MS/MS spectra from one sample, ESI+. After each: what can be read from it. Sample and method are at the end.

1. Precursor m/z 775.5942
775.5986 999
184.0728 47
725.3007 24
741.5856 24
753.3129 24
Ion formula probably C42H84N2O8P+. tR 11.6 min.
Peaks: 184.0728 = C5H15NO4P+; 775.5986 = precursor

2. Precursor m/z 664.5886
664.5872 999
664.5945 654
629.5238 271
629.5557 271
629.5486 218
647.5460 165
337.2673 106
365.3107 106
Ion formula probably C41H78NO5+. tR 14.0 min.

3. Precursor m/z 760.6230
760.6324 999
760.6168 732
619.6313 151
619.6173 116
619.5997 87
Likely the lipid LPE 38:1 (C43H86NO7P, [M+H]+). tR 14.4 min.
Peaks: 619.5997 = C41H79O3+; 760.6168 = precursor

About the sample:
Species: Homo sapiens
Preparation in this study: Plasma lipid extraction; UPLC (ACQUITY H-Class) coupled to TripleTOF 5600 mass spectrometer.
Sample: clinical group: healthy control; material: plasma
Title: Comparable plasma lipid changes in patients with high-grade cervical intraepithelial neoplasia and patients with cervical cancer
Keywords: Cervical cancer, Lipid metabolism
